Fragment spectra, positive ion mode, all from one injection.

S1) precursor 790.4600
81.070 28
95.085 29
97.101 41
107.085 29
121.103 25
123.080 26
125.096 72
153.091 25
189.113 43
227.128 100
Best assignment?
By mass alone: 107.085 C8H11+, 97.101 C7H13+, 95.085 C7H11+, 81.070 C6H9+. tR 5.1 min.

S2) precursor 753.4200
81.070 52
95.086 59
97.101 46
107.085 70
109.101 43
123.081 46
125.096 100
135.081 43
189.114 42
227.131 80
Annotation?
By mass alone: 109.101 C8H13+, 107.085 C8H11+, 97.101 C7H13+, 95.086 C7H11+, 81.070 C6H9+. tR 5.1 min.

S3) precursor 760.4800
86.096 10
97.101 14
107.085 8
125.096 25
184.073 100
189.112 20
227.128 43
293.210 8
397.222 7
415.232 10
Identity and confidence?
By mass alone: 107.085 C8H11+, 97.101 C7H13+, 86.096 C5H12N+. tR 5.1 min.

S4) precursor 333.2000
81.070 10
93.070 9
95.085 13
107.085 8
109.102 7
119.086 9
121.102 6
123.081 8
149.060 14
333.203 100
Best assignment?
By mass alone: 119.086 C9H11+, 109.102 C8H13+, 107.085 C8H11+, 95.085 C7H11+, 93.070 C7H9+, 81.070 C6H9+. tR 5.1 min.

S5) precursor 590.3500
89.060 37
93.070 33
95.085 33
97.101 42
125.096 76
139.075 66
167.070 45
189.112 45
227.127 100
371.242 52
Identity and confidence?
By mass alone: 97.101 C7H13+, 95.085 C7H11+, 93.070 C7H9+, 89.060 C4H9O2+. Possible markers: 89.060 (polyethylene glycol unit). Candidate ion formulas, none certain: C29H52NO11+ (score 0.10, explains 100%). tR 5.1 min.

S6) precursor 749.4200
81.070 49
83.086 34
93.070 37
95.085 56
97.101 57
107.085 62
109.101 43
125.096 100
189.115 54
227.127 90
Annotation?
By mass alone: 109.101 C8H13+, 107.085 C8H11+, 97.101 C7H13+, 95.085 C7H11+, 93.070 C7H9+, 83.086 C6H11+, 81.070 C6H9+. tR 5.1 min.

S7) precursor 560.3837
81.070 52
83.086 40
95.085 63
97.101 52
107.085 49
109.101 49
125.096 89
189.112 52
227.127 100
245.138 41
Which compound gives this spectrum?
By mass alone: 109.101 C8H13+, 107.085 C8H11+, 97.101 C7H13+, 95.085 C7H11+, 83.086 C6H11+, 81.070 C6H9+. tR 5.1 min.

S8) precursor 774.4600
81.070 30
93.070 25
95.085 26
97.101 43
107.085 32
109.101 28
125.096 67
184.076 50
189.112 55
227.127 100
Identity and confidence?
By mass alone: 109.101 C8H13+, 107.085 C8H11+, 97.101 C7H13+, 95.085 C7H11+, 93.070 C7H9+, 81.070 C6H9+. tR 5.1 min.

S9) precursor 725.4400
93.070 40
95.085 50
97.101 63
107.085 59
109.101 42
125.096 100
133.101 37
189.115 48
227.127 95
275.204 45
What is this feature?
By mass alone: 109.101 C8H13+, 107.085 C8H11+, 97.101 C7H13+, 95.085 C7H11+, 93.070 C7H9+. tR 5.1 min.

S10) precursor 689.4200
81.070 46 C6H9+
83.085 42 C6H11+
93.070 49 C7H9+
95.085 65 C7H11+
97.101 52 C7H13+
107.085 66 C8H11+
109.101 48 C8H13+
125.096 100
189.112 50 C9H17O4+
227.131 65
Best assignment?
Best ion formula, uncertain: C34H61N2O12+. Another ion of the same compound would help confirm this. tR 5.1 min.

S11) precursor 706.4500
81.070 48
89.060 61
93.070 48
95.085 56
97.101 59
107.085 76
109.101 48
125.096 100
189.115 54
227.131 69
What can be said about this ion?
By mass alone: 109.101 C8H13+, 107.085 C8H11+, 97.101 C7H13+, 95.085 C7H11+, 93.070 C7H9+, 89.060 C4H9O2+, 81.070 C6H9+. Possible markers: 89.060 (polyethylene glycol unit). Candidate ion formulas, none certain: C39H64NO10+ (score 0.13, explains 100%). tR 5.2 min.

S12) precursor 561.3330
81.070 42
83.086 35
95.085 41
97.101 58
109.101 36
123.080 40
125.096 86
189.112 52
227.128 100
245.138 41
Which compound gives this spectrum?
By mass alone: 109.101 C8H13+, 97.101 C7H13+, 95.085 C7H11+, 83.086 C6H11+, 81.070 C6H9+. Candidate ion formulas, none certain: C32H50O6P+ (score 0.29, explains 100%). tR 5.2 min.

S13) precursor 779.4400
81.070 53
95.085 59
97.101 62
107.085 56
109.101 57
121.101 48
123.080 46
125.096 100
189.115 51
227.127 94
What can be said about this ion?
By mass alone: 109.101 C8H13+, 107.085 C8H11+, 97.101 C7H13+, 95.085 C7H11+, 81.070 C6H9+. tR 5.2 min.

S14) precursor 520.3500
71.086 42 C5H11+
95.086 28 C7H11+
97.101 53 C7H13+
99.080 54 C6H11O+
107.085 47 C8H11+
125.096 100
189.112 73 C9H17O4+
227.127 100 C12H19O4+
245.137 65 C12H21O5+
485.310 45 C26H45O8+ loss of H2O + NH3
Which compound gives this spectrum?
C26H50NO9+; most likely C26H46O9 as [M+NH4]+. No structure assigned. tR 5.2 min.

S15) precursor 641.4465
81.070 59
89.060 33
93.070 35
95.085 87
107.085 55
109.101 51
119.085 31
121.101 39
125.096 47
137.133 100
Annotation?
By mass alone: 137.133 C10H17+, 119.085 C9H11+, 109.101 C8H13+, 107.085 C8H11+, 95.085 C7H11+, 93.070 C7H9+, 89.060 C4H9O2+, 81.070 C6H9+. Possible markers: 89.060 (polyethylene glycol unit). Candidate ion formulas, none certain: C32H65O12+ (score 0.24, explains 96%). tR 5.2 min.

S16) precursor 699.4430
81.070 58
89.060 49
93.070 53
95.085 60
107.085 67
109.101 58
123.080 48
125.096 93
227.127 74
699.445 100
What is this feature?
By mass alone: 109.101 C8H13+, 107.085 C8H11+, 95.085 C7H11+, 93.070 C7H9+, 89.060 C4H9O2+, 81.070 C6H9+. Possible markers: 89.060 (polyethylene glycol unit). Candidate ion formulas, none certain: C46H56FN4O+ (score 0.38, explains 100%); C43H57F2N4O2+ (score 0.16, explains 100%). tR 5.2 min.

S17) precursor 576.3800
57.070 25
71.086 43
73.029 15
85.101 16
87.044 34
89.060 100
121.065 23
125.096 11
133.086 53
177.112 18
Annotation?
By mass alone: 89.060 C4H9O2+, 87.044 C4H7O2+, 85.101 C6H13+, 73.029 C3H5O2+, 71.086 C5H11+, 57.070 C4H9+. Possible markers: 89.060 (polyethylene glycol unit). tR 5.2 min.

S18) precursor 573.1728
57.070 36 C4H9+
71.086 46 C5H11+
73.029 38 C3H5O2+
89.060 84 C4H9O2+
95.085 34 C7H11+
121.065 35 C8H9O+
125.096 44
133.086 46
227.127 46 C12H19O4+
313.273 100
What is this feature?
C30H30NaO10+; most likely C30H30O10 as [M+Na]+. No structure assigned. Another ion of the same compound would help confirm this. tR 5.2 min.

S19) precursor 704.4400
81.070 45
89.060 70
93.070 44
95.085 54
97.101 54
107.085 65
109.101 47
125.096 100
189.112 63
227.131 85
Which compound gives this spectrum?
By mass alone: 109.101 C8H13+, 107.085 C8H11+, 97.101 C7H13+, 95.085 C7H11+, 93.070 C7H9+, 89.060 C4H9O2+, 81.070 C6H9+. Possible markers: 89.060 (polyethylene glycol unit). Candidate ion formulas, none certain: C39H62NO10+ (score 0.08, explains 96%). tR 5.2 min.

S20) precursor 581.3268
57.070 19 C4H9+
71.086 17 C5H11+
87.044 15 C4H7O2+
89.060 43 C4H9O2+
125.096 23
133.086 22
211.094 24 C9H16NaO4+
227.127 17 C12H19O4+
393.224 28
581.328 100 C29H50NaO10+ (precursor)
What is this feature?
Best ion formula, uncertain: C29H50NaO10+. tR 5.3 min.

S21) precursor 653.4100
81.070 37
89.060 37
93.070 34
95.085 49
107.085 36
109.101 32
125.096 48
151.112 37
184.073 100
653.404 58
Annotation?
By mass alone: 109.101 C8H13+, 107.085 C8H11+, 95.085 C7H11+, 93.070 C7H9+, 89.060 C4H9O2+, 81.070 C6H9+. Possible markers: 89.060 (polyethylene glycol unit). tR 5.3 min.

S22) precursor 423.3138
57.070 61 C4H9+
69.070 61 C5H9+
71.086 53 C5H11+
81.070 81 C6H9+
89.060 56
95.085 79 C7H11+
97.065 100 C6H9O+
109.101 53 C8H13+
125.060 81 C7H9O2+
263.236 46 C18H31O+
What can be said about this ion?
C25H43O5+; most likely C25H42O5 as [M+H]+. No structure assigned. tR 5.3 min.

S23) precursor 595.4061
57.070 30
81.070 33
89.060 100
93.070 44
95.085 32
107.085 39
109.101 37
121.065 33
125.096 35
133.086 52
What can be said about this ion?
By mass alone: 109.101 C8H13+, 107.085 C8H11+, 95.085 C7H11+, 93.070 C7H9+, 89.060 C4H9O2+, 81.070 C6H9+, 57.070 C4H9+. Possible markers: 89.060 (polyethylene glycol unit). Candidate ion formulas, none certain: C30H59O11+ (score 0.37, explains 92%). tR 5.3 min.

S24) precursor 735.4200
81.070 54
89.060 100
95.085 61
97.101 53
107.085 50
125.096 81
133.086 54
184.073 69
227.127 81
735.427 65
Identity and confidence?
By mass alone: 107.085 C8H11+, 97.101 C7H13+, 95.085 C7H11+, 89.060 C4H9O2+, 81.070 C6H9+. Possible markers: 89.060 (polyethylene glycol unit). tR 5.3 min.

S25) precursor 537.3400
57.070 41 C4H9+
71.086 51 C5H11+
81.070 32 C6H9+
85.101 28 C6H13+
89.060 100
93.070 30 C7H9+
95.085 35 C7H11+
107.086 27 C8H11+
125.096 38
133.086 51
Identity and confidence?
Best ion formula, uncertain: C30H49O8+. This scan alone may not settle the call. tR 5.3 min.

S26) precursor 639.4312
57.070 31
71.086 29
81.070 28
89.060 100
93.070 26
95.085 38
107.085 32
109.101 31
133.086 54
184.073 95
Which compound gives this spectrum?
By mass alone: 109.101 C8H13+, 107.085 C8H11+, 95.085 C7H11+, 93.070 C7H9+, 89.060 C4H9O2+, 81.070 C6H9+, 71.086 C5H11+, 57.070 C4H9+. Possible markers: 89.060 (polyethylene glycol unit). tR 5.3 min.

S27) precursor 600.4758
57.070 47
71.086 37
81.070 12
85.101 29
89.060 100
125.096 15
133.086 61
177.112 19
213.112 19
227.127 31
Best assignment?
By mass alone: 89.060 C4H9O2+, 85.101 C6H13+, 81.070 C6H9+, 71.086 C5H11+, 57.070 C4H9+. Possible markers: 89.060 (polyethylene glycol unit). tR 5.3 min.

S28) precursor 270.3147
57.070 29 C4H9+
69.071 5 C5H9+
71.086 23 C5H11+
81.070 6
83.085 4 C6H11+
85.101 13 C6H13+
95.085 6
228.232 5
229.235 6
270.315 100 C18H40N+ (precursor)
Best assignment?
Composition C18H40N+; not identified further. This scan alone may not settle the call. tR 5.3 min.

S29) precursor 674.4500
81.070 36 C6H9+
83.086 33 C6H11+
93.070 26 C7H9+
95.085 36 C7H11+
97.101 49 C7H13+
107.085 42 C8H11+
109.101 30 C8H13+
125.096 72
189.112 44 C9H17O4+
227.127 100 C12H19O4+
Best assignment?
Best ion formula, uncertain: C35H64NO11+. tR 5.3 min.

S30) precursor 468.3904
57.070 54 C4H9+
71.086 54 C5H11+
81.070 11 C6H9+
85.101 32 C6H13+
89.060 100
95.085 12 C7H11+
133.086 62
177.112 20
283.174 16 C12H27O7+
451.363 14 C24H51O7+ loss of NH3
What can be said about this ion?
[M+NH4]+ of C24H50O7; a weak lead is Hexaethylene glycol monododecyl ether, CCCCCCCCCCCCOCCOCCOCCOCCOCCOCCO or something close to it. Class: Organooxygen compounds. tR 5.3 min.
Candidates for C24H50O7 [M+NH4]+, with the chance of each: Hexaethylene glycol monododecyl ether, CCCCCCCCCCCCOCCOCCOCCOCCOCCOCCO, p=0.54 | not listed, p=0.46

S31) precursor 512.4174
57.070 45 C4H9+
71.086 44 C5H11+
81.070 10 C6H9+
85.101 32 C6H13+
89.060 100 C4H9O2+
95.085 11 C7H11+
109.101 10 C8H13+
133.086 68
177.112 21 C8H17O4+
447.346 9
Which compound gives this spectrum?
[M+NH4]+ of C26H54O8; a weak lead is Dodecylheptaglycol, CCCCCCCCCCCCOCCOCCOCCOCCOCCOCCOCCO or something close to it. tR 5.3 min.
Candidates for C26H54O8 [M+NH4]+, with the chance of each: Dodecylheptaglycol, CCCCCCCCCCCCOCCOCCOCCOCCOCCOCCOCCO, p=0.51 | not listed, p=0.49

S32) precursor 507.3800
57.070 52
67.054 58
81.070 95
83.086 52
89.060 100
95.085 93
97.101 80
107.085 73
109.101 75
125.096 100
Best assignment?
By mass alone: 109.101 C8H13+, 107.085 C8H11+, 97.101 C7H13+, 95.085 C7H11+, 89.060 C4H9O2+, 83.086 C6H11+, 81.070 C6H9+, 67.054 C5H7+, 57.070 C4H9+. Possible markers: 89.060 (polyethylene glycol unit). Candidate ion formulas, none certain: C27H56O6P+ (score 0.36, explains 96%). tR 5.3 min.

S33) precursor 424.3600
57.070 46 C4H9+
69.070 63 C5H9+
71.086 43 C5H11+
81.070 41 C6H9+
89.060 72
95.085 43 C7H11+
97.065 92 C6H9O+
125.060 100 C7H9O2+
133.086 47
143.070 69 C7H11O3+
Annotation?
[M+NH4]+ of C22H46O6; a weak lead is Laureth-5, CCCCCCCCCCCCOCCOCCOCCOCCOCCO or something close to it. This scan alone may not settle the call. tR 5.3 min.
Candidates for C22H46O6 [M+NH4]+, with the chance of each: Laureth-5, CCCCCCCCCCCCOCCOCCOCCOCCOCCO, p=0.44 | not listed, p=0.56

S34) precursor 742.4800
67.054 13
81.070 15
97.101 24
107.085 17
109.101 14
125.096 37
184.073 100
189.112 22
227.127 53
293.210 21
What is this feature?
By mass alone: 109.101 C8H13+, 107.085 C8H11+, 97.101 C7H13+, 81.070 C6H9+, 67.054 C5H7+. Candidate ion formulas, none certain: C43H69NO7P+ (score 0.09, explains 100%). tR 5.4 min.

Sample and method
Species: Homo sapiens
MS platform: Q Exactive
Preparation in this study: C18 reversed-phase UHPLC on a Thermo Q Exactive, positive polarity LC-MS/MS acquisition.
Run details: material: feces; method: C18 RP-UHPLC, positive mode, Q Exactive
Title: ONR HumanStudy
Keywords: Sleep
